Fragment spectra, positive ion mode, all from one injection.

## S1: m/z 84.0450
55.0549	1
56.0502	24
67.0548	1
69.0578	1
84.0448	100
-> Ion C4H6NO+, likely [M+H]+ of C4H5NO; structure open. Observed at 5.1 min.
Peaks:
  56.0502 = C3H6N+
  84.0448 = C4H6NO+ precursor

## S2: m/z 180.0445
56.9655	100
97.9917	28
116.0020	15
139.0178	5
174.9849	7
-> Reads as calcium adduct ion (CaC6H10N3O+). Observed at 5.1 min.

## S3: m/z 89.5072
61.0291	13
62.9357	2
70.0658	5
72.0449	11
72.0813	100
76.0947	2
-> Not annotated. Observed at 5.1 min.

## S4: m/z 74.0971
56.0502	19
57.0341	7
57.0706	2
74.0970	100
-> Ion formula probably C4H12N+. Observed at 5.1 min.

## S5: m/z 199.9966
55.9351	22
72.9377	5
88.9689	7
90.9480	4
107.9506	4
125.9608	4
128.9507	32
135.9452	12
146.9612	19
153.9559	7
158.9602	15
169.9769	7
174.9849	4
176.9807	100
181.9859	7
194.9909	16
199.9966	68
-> Reads as inorganic or metal-containing ion. Observed at 5.1 min.

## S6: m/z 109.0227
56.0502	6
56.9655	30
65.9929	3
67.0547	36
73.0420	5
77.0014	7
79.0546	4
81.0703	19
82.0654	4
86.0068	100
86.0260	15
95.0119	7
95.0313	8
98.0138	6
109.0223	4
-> Unknown. Observed at 5.1 min.

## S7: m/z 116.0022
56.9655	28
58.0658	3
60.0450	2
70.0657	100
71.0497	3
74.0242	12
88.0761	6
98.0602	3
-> Unknown. Observed at 5.0 min.

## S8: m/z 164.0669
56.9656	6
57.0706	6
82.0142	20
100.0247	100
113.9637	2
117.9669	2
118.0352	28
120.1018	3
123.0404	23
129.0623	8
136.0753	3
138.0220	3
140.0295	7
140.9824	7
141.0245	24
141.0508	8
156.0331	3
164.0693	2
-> Reads as magnesium adduct ion (MgC6H10N3O+). Observed at 5.1 min.

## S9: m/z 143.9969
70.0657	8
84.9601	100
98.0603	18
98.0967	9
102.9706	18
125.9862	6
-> Reads as inorganic or metal-containing ion. This scan alone may not settle the call. Observed at 5.1 min.

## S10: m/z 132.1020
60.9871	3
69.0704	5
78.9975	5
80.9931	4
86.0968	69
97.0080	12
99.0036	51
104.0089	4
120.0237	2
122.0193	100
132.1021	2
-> Composition C6H14NO2+; not identified further. Some main peaks are unassigned, so the spectrum may be mixed. Observed at 5.1 min.

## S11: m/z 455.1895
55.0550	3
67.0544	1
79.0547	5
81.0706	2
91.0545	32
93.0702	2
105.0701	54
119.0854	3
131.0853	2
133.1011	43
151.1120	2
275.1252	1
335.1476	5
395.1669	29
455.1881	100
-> Ion C20H32NaO10+, likely [M+Na]+ of C20H32O10; structure open. Observed at 5.0 min.
Peaks:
  55.0550 = C4H7+
  79.0547 = C6H7+
  91.0545 = C7H7+
  105.0701 = C8H9+
  119.0854 = C9H11+
  133.1011 = C10H13+
  395.1669 = C18H28NaO8+
  455.1881 = C20H32NaO10+ precursor

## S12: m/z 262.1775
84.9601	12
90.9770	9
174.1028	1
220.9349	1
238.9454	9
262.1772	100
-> Reads as inorganic or metal-containing ion. Observed at 5.0 min.

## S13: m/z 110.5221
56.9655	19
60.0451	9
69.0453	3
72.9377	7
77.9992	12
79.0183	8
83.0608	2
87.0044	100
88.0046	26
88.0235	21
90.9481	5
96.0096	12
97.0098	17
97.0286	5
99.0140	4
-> Unassigned. Observed at 5.1 min.

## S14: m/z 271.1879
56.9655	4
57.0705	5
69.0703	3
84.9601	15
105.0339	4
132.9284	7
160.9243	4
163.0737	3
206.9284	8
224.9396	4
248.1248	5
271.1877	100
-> Fragments with one fitting formula: 69.0703 C5H9+, 57.0705 C4H9+. Observed at 5.1 min.

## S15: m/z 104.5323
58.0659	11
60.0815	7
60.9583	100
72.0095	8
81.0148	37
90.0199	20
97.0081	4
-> No confident match or formula. Observed at 5.1 min.

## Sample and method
MS platform: Q Exactive Plus
Sample: state: NC; extract: methanol/dichloromethane/ethyl acetate/acetonitrile 1:1:1:1; method: C18 reverse phase, positive mode, Q Exactive Plus; material: backyard soil; setting: city: Wilmington
Project: Universtiy of Oklahoma USA soils 2019
Keywords: soil, citizen science
Repository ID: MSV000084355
